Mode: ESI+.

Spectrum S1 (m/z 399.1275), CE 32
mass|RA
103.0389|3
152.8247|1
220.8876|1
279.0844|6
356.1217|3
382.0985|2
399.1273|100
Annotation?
Tentatively Riboflavin, Cc1cc2nc3c(=O)[nH]c(=O)nc-3n(CC(O)C(O)C(O)CO)c2cc1C (C17H20N4O6, [M+Na]+). (p = 0.70) The spectrum may be mixed. RT 6.9 min.
Peaks: m/z 103.0389 C4H7O3+; m/z 279.0844 C12H16NaO6+; m/z 356.1217 C16H19N3NaO5+; m/z 399.1273 C17H20N4NaO6+ precursor
Ranked candidates for C17H20N4O6 [M+Na]+: Riboflavin, Cc1cc2nc3c(=O)[nH]c(=O)nc-3n(CC(O)C(O)C(O)CO)c2cc1C: 70%; Cc1cc2nc(-c3nnco3)c(=O)n(CC(O)C(O)C(O)CO)c2cc1C: 7%; Cc1cc(CC(O)C(O)C(O)CO)c2nc3[nH]c(=O)[nH]c(=O)c3nc2c1C: 5%; not listed: 18%

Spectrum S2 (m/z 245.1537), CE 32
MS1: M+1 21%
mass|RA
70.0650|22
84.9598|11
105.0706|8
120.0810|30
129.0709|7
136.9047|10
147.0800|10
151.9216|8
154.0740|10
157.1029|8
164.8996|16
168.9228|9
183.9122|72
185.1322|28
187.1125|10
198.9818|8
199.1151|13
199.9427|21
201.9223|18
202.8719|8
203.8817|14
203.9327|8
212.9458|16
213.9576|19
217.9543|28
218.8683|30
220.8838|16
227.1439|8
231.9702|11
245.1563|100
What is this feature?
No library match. No confident formula. Mass differences fit H2O to 227.1439, C2H4O2 to 185.1322. Fragments with one fitting formula: 70.0650 C4H8N+. Possible markers: 70.0650 (proline immonium). RT 6.9 min.

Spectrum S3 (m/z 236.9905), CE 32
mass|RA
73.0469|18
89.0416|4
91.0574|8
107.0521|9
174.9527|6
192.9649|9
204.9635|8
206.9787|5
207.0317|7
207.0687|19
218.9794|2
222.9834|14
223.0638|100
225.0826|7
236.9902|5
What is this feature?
Likely siloxane background ion. (p = 0.95) The spectrum may be mixed. RT 6.9 min.

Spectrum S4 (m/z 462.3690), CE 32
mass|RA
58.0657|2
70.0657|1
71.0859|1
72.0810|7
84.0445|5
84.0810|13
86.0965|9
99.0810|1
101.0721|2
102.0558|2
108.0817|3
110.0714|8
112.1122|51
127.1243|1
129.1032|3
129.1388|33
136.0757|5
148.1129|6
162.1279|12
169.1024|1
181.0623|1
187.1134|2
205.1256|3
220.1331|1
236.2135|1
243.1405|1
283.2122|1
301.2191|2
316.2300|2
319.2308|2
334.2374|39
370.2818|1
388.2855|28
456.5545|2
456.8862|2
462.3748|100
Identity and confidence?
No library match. Ranked ion formulas (unconfirmed): C27H48N3O3+ 0.85. Top candidate: [M+H]+ of C27H47N3O3. Assuming C27H48N3O3+: fragments: 388.2855 C24H38NO3+, 334.2374 C20H32NO3+, 162.1279 C11H16N+, 148.1129 C10H14N+, 136.0757 C8H10NO+, 129.1388 C7H17N2+, 129.1032 C6H13N2O+, 112.1122 C7H14N+, 110.0714 C5H8N3+, 108.0817 C7H10N+, 102.0558 C4H8NO2+, 86.0965 C5H12N+, 84.0810 C5H10N+, 84.0445 C4H6NO+, 72.0810 C4H10N+, 58.0657 C3H8N+. The spectrum may be mixed. RT 7.0 min.

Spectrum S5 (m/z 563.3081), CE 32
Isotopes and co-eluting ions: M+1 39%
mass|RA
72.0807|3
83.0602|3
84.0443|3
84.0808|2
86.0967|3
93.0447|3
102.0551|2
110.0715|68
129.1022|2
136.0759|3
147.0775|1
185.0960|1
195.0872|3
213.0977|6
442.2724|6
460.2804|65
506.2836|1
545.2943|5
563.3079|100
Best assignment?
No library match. Ranked ion formulas (unconfirmed): C28H43N4O8+ 0.53. Top candidate: [M+H]+ of C28H42N4O8. Assuming C28H43N4O8+: fragments: 460.2804 C25H38N3O5+, 136.0759 C8H10NO+, 110.0715 C5H8N3+, 93.0447 C5H5N2+, 86.0967 C5H12N+, 84.0443 C4H6NO+, 83.0602 C4H7N2+, 72.0807 C4H10N+. RT 6.9 min.

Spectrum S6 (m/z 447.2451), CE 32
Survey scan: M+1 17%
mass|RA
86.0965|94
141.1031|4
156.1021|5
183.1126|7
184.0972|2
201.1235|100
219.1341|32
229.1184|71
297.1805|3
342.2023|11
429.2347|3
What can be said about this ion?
[M+H]+ of C19H34N4O8; a weak lead is Asp-Leu-Leu-Ser, CC(C)CC(NC(=O)C(N)CC(=O)O)C(=O)NC(CC(C)C)C(=O)NC(CO)C(=O)O or something close to it. Class: Polypeptides. (p = 0.52). RT 7.0 min.
Peaks: m/z 86.0965 C5H12N+; m/z 141.1031 C7H13N2O+; m/z 156.1021 C8H14NO2+; m/z 183.1126 C9H15N2O2+; m/z 201.1235 C9H17N2O3+; m/z 219.1341 C9H19N2O4+; m/z 229.1184 C10H17N2O4+; m/z 342.2023 C16H28N3O5+

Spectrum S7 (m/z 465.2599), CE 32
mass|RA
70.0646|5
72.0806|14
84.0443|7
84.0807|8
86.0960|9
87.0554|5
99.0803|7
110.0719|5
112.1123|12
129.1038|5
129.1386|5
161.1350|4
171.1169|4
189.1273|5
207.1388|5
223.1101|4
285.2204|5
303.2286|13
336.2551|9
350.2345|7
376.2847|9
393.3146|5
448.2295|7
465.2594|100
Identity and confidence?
Composition C24H37N2O7+; not identified further. A better scan would help confirm this. (p = 0.97) The spectrum may be mixed. RT 7.0 min.
Peaks: m/z 70.0646 C4H8N+; m/z 72.0806 C4H10N+; m/z 84.0443 C4H6NO+; m/z 84.0807 C5H10N+; m/z 86.0960 C5H12N+; m/z 87.0554 C3H7N2O+; m/z 99.0803 C6H11O+; m/z 112.1123 C7H14N+; m/z 129.1386 C7H17N2+; m/z 171.1169 C13H15+; m/z 189.1273 C13H17O+; m/z 207.1388 C13H19O2+; m/z 303.2286 C15H31N2O4+; m/z 350.2345 C23H30N2O+•; m/z 465.2594 C24H37N2O7+ precursor

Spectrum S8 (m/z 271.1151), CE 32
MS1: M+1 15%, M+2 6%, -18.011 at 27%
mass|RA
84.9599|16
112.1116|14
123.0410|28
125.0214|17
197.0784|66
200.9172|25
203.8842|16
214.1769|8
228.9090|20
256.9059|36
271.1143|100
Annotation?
Best ion formula, uncertain: C11H20NaO6+. This spectrum alone may not be enough to confirm it. RT 6.9 min.

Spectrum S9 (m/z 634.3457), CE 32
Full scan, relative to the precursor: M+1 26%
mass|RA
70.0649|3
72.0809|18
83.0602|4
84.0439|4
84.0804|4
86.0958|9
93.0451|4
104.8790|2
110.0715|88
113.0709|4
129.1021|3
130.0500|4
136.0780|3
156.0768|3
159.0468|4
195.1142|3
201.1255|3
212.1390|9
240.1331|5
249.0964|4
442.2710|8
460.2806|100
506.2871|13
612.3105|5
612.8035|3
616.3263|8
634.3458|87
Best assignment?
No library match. No confident formula. Fragments with one fitting formula: 110.0715 C5H8N3+, 72.0809 C4H10N+. Possible markers: 110.0715 (histidine immonium). RT 7.0 min.

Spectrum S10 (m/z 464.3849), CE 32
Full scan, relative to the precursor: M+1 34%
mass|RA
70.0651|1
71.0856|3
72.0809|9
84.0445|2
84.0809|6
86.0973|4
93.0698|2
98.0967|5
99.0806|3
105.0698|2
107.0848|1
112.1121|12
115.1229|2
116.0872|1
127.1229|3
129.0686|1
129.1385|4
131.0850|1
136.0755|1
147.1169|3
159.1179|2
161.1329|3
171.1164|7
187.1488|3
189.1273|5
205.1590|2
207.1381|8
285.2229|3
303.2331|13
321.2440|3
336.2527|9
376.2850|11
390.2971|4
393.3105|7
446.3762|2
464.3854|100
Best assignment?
Best ion formula, uncertain: C27H50N3O3+. A better scan would help confirm this. (p = 0.73). RT 7.0 min.
Peaks: m/z 70.0651 C4H8N+; m/z 71.0856 C5H11+; m/z 72.0809 C4H10N+; m/z 84.0445 C4H6NO+; m/z 84.0809 C5H10N+; m/z 86.0973 C5H12N+; m/z 93.0698 C7H9+; m/z 98.0967 C6H12N+; m/z 99.0806 C6H11O+; m/z 105.0698 C8H9+; m/z 107.0848 C8H11+; m/z 112.1121 C7H14N+; m/z 115.1229 C6H15N2+; m/z 127.1229 C7H15N2+; m/z 129.1385 C7H17N2+; m/z 131.0850 C10H11+; m/z 136.0755 C8H10NO+; m/z 147.1169 C11H15+; m/z 159.1179 C12H15+; m/z 161.1329 C12H17+; m/z 171.1164 C13H15+; m/z 187.1488 C14H19+; m/z 189.1273 C13H17O+; m/z 205.1590 C14H21O+; m/z 207.1381 C13H19O2+; m/z 303.2331 C20H31O2+; m/z 336.2527 C20H34NO3+; m/z 376.2850 C23H38NO3+; m/z 393.3105 C23H41N2O3+; m/z 464.3854 C27H50N3O3+ precursor

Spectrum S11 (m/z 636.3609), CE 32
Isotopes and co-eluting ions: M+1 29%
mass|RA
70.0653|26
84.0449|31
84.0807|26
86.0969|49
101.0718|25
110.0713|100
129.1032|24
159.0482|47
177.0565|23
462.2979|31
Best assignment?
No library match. No confident formula. Fragments with one fitting formula: 110.0713 C5H8N3+, 86.0969 C5H12N+, 84.0807 C5H10N+, 84.0449 C4H6NO+, 70.0653 C4H8N+. Possible markers: 110.0713 (histidine immonium), 86.0969 (leucine or isoleucine immonium), 84.0807 (lysine or pipecolate immonium). RT 6.9 min.

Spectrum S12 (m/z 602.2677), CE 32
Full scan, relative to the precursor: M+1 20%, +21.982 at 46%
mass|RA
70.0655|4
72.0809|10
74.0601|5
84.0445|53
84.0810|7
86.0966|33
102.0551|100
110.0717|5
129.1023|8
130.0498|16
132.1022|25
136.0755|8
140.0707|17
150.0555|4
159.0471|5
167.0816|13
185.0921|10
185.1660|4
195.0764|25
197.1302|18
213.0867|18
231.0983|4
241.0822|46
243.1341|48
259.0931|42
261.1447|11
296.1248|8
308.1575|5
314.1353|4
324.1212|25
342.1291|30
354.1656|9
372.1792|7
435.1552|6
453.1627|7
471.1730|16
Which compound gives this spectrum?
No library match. No confident formula. Fragments with one fitting formula: 167.0816 C8H11N2O2+, 140.0707 C7H10NO2+, 136.0755 C8H10NO+, 132.1022 C6H14NO2+, 130.0498 C5H8NO3+, 129.1023 C6H13N2O+, 110.0717 C5H8N3+, 102.0551 C4H8NO2+, 86.0966 C5H12N+, 84.0810 C5H10N+, 84.0445 C4H6NO+, 72.0809 C4H10N+. Possible markers: 86.0966 (leucine or isoleucine immonium), 84.0445 (glutamate or glutamine fragment). RT 7.1 min.

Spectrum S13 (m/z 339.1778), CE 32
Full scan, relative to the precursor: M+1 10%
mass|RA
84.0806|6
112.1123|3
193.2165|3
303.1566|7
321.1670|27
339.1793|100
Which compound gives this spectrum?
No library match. No confident formula. Mass differences fit H2O to 321.1670, 2 H2O to 303.1566. Fragments with one fitting formula: 112.1123 C7H14N+, 84.0806 C5H10N+. Possible markers: 84.0806 (lysine or pipecolate immonium). RT 6.9 min.

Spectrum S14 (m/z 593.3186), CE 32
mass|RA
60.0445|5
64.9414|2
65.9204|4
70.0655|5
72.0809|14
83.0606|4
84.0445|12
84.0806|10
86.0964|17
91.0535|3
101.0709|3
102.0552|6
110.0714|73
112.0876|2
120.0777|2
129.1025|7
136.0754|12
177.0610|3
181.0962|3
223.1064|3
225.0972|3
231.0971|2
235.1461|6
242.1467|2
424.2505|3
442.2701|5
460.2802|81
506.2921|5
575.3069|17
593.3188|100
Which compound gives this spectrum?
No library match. Ranked ion formulas (unconfirmed): C29H45N4O9+ 0.41; C21H49N6O11S+ 0.11. Fragments with one fitting formula: 136.0754 C8H10NO+, 129.1025 C6H13N2O+, 110.0714 C5H8N3+, 102.0552 C4H8NO2+, 86.0964 C5H12N+, 84.0806 C5H10N+, 84.0445 C4H6NO+, 83.0606 C4H7N2+, 72.0809 C4H10N+, 70.0655 C4H8N+, 60.0445 C2H6NO+. Possible markers: 136.0754 (tyrosine immonium), 110.0714 (histidine immonium), 86.0964 (leucine or isoleucine immonium). The spectrum may be mixed. RT 7.0 min.

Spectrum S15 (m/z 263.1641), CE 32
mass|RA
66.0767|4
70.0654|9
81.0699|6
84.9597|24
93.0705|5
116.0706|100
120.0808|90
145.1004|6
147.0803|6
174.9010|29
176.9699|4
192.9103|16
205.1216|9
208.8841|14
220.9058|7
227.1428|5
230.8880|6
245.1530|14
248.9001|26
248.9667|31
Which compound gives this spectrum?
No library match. No confident formula. Fragments with one fitting formula: 147.0803 C10H11O+, 93.0705 C7H9+, 81.0699 C6H9+, 70.0654 C4H8N+. The spectrum may be mixed. RT 6.9 min.

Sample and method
Organism or sample type: Homo sapiens
Mass spectrometer: Thermo Q Exactive HF-X Orbitrap
Material: seminal plasma
Birth outcome: Not-live birth
Clinical group: low semen quality
This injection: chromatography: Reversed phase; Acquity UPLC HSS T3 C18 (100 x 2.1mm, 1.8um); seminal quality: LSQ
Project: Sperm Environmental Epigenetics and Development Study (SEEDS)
